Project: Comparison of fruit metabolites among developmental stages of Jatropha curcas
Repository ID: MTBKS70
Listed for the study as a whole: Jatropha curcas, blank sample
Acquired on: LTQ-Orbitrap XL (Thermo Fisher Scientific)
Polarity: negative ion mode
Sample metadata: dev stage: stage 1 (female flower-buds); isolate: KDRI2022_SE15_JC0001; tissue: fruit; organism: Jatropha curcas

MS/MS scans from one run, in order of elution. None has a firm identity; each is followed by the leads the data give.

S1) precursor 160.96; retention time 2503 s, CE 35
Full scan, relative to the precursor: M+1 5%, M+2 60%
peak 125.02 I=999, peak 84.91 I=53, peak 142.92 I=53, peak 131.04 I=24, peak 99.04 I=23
Best ion formula, uncertain: C6H3Cl2O-. This scan alone may not settle the call.

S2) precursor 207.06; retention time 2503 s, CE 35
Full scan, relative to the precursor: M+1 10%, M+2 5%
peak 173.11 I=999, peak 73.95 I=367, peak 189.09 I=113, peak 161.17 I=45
Best ion formula, uncertain: C10H11N2OS-. May be an in-source fragment.

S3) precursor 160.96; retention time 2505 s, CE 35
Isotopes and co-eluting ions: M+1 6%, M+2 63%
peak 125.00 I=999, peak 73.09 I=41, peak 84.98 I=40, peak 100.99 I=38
Best ion formula, uncertain: C6H3Cl2O-. May be an in-source fragment.

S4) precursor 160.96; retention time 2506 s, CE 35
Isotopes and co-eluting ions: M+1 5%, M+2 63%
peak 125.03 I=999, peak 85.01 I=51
Ion formula C6H3Cl2O-; adduct and structure open. May be an in-source fragment.

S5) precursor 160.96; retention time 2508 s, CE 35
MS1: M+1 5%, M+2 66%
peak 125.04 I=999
Ion formula C6H3Cl2O-; adduct and structure open. May be an in-source fragment.

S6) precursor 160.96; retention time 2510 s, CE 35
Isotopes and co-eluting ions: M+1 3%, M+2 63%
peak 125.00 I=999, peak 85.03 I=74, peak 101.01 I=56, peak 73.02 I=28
Ion formula C6H3Cl2O-; adduct and structure open. This scan alone may not settle the call.

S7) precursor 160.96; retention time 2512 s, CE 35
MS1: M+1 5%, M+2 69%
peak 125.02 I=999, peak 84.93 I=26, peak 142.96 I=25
Ion formula C6H3Cl2O-; adduct and structure open. This scan alone may not settle the call.

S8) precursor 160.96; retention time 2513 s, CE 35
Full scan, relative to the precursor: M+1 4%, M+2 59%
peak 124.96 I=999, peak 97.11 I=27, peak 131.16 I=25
Ion formula C6H3Cl2O-; adduct and structure open. This scan alone may not settle the call.

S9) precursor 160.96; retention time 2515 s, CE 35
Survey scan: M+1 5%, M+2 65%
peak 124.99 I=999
Ion formula C6H3Cl2O-; adduct and structure open. This scan alone may not settle the call.

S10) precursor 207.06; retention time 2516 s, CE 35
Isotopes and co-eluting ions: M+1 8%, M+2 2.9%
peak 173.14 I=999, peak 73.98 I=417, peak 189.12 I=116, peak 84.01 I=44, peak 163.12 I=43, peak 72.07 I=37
Best ion formula, uncertain: C10H11N2OS-. May be an in-source fragment.

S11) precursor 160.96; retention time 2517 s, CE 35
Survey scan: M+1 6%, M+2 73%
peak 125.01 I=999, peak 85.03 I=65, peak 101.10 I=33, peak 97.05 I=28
Ion formula C6H3Cl2O-; adduct and structure open. This scan alone may not settle the call.

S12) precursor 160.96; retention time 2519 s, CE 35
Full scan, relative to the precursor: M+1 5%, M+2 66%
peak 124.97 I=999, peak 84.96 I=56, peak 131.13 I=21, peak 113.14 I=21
Likely inorganic or metal-containing ion. Confidence 0.65.

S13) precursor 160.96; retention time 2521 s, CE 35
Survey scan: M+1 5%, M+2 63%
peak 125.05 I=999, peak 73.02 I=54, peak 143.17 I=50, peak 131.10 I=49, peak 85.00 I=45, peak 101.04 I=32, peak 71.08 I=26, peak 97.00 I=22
Ion formula C6H3Cl2O-; adduct and structure open. This scan alone may not settle the call.

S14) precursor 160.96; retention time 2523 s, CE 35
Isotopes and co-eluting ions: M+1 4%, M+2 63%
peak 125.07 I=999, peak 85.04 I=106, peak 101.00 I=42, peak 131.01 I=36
Ion formula C6H3Cl2O-; adduct and structure open. This scan alone may not settle the call.

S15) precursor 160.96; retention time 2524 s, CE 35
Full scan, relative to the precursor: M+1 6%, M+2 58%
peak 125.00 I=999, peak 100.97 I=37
Ion formula C6H3Cl2O-; adduct and structure open. This scan alone may not settle the call.

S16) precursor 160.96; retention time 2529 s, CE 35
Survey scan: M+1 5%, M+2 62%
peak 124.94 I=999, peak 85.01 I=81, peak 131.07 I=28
Likely inorganic or metal-containing ion. Confidence 0.65.

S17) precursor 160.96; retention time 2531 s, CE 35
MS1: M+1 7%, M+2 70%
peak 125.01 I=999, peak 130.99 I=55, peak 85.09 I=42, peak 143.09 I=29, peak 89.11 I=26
Ion formula C6H3Cl2O-; adduct and structure open. This scan alone may not settle the call.

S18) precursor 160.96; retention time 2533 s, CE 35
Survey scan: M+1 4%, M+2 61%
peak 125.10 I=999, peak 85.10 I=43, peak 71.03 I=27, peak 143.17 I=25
Best ion formula, uncertain: C6H3Cl2O-. May be an in-source fragment.

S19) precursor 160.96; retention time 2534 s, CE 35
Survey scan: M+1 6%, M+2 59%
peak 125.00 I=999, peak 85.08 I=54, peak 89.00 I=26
Best ion formula, uncertain: C6H3Cl2O-. May be an in-source fragment.

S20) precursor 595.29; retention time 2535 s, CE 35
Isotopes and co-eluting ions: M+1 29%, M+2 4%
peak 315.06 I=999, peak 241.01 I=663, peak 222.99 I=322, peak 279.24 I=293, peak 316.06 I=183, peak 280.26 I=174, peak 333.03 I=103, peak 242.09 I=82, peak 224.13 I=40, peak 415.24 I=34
Tentatively the lipid LPI 18:2 (C27H49O12P, [M-H]-). Confidence 0.57.

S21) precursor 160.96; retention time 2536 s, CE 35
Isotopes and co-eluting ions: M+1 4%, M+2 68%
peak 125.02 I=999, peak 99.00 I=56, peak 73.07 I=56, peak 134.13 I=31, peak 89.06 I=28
Best ion formula, uncertain: C6H3Cl2O-. May be an in-source fragment.

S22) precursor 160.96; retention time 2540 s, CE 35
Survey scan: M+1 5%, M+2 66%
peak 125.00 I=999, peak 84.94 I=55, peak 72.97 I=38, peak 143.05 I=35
Best ion formula, uncertain: C6H3Cl2O-. May be an in-source fragment.

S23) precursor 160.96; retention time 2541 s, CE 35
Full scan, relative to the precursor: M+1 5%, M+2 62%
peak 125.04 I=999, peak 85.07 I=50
Best ion formula, uncertain: C6H3Cl2O-. May be an in-source fragment.

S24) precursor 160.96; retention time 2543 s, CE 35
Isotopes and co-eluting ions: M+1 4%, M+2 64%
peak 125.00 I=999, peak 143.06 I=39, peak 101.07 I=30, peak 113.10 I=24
Best ion formula, uncertain: C6H3Cl2O-. May be an in-source fragment.

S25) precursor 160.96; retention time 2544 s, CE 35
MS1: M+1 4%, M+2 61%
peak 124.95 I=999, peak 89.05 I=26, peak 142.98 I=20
Likely inorganic or metal-containing ion. Confidence 0.65.

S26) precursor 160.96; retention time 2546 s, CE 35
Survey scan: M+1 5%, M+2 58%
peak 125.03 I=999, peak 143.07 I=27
Best ion formula, uncertain: C6H3Cl2O-. May be an in-source fragment.

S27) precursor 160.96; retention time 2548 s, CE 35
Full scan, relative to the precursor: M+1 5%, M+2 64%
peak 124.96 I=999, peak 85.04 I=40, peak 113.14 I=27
Best ion formula, uncertain: C6H3Cl2O-. This scan alone may not settle the call.

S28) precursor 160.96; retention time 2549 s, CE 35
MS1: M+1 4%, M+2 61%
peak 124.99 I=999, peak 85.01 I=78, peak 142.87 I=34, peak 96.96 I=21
Best ion formula, uncertain: C6H3Cl2O-. This scan alone may not settle the call.

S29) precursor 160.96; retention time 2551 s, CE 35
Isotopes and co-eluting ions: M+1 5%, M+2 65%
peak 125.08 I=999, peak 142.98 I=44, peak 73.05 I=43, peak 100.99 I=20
Best ion formula, uncertain: C6H3Cl2O-. This scan alone may not settle the call.

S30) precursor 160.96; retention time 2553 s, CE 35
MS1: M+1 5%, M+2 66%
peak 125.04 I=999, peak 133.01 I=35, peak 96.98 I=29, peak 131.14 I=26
Best ion formula, uncertain: C6H3Cl2O-. This scan alone may not settle the call.

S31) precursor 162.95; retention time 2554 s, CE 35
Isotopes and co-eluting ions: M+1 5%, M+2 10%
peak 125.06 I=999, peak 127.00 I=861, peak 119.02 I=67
Best ion formula, uncertain: C6H3Cl2O-. The selected precursor is its M+2 isotope peak.

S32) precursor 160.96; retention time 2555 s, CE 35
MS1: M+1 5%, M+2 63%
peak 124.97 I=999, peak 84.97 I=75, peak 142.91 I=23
Likely inorganic or metal-containing ion. Confidence 0.65.

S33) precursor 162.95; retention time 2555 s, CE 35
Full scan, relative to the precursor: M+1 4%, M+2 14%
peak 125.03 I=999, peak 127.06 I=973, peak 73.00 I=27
Best ion formula, uncertain: C6H3Cl2O-. The selected precursor is its M+2 isotope peak.

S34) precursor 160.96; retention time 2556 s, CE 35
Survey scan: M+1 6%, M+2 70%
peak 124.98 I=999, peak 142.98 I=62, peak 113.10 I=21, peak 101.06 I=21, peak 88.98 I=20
Best ion formula, uncertain: C6H3Cl2O-. May be an in-source fragment. Confidence 0.58.
